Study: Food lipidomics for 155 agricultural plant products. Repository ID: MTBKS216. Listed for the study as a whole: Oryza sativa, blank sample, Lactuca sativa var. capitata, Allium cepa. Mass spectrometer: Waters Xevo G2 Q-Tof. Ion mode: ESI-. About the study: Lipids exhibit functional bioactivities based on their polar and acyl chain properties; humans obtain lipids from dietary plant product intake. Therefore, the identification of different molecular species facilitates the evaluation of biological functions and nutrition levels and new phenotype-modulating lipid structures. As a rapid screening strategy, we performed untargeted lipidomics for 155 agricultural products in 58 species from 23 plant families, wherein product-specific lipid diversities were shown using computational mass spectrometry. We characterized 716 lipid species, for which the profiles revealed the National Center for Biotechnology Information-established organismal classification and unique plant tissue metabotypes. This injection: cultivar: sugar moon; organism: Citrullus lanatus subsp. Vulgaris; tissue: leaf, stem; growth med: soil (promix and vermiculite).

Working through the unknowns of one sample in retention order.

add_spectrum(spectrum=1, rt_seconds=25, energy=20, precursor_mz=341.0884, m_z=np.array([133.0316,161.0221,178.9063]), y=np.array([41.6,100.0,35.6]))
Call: Best ion formula, uncertain: C15H17O9-. This scan alone may not settle the call. Much of the strong signal is not assigned to this ion.

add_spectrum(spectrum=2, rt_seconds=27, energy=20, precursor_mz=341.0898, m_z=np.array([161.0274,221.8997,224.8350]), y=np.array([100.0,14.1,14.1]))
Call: Best ion formula, uncertain: C15H17O9-. This scan alone may not settle the call. Much of the strong signal is not assigned to this ion.

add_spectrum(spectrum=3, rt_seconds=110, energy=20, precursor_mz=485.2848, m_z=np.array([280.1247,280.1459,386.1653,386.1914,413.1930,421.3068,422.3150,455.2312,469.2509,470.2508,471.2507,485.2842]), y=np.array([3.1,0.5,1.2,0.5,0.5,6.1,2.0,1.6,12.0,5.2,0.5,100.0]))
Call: Best ion formula, uncertain: C29H42O4P-. This scan alone may not settle the call.

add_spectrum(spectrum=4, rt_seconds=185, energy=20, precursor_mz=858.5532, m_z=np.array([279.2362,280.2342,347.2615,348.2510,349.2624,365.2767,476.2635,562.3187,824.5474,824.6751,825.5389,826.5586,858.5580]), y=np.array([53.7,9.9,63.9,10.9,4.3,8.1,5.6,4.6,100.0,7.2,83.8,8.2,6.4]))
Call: Best ion formula, uncertain: C45H81NO12P-. This scan alone may not settle the call.

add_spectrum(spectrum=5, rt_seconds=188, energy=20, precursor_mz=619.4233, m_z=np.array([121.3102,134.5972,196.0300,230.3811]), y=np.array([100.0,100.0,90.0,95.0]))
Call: The ion is C36H59O8-. This scan alone may not settle the call. Much of the strong signal is not assigned to this ion.

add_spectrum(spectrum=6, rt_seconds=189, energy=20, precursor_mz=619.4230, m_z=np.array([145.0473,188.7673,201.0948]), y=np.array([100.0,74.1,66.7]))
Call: The ion is C36H59O8-. This scan alone may not settle the call. Much of the strong signal is not assigned to this ion.

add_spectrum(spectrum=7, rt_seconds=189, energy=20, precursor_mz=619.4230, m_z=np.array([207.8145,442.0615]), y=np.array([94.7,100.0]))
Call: The ion is C36H59O8-. This scan alone may not settle the call. Much of the strong signal is not assigned to this ion.

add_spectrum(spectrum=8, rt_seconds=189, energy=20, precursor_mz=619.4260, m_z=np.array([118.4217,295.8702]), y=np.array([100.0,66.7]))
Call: Best ion formula, uncertain: C36H59O8-. This scan alone may not settle the call. Much of the strong signal is not assigned to this ion.
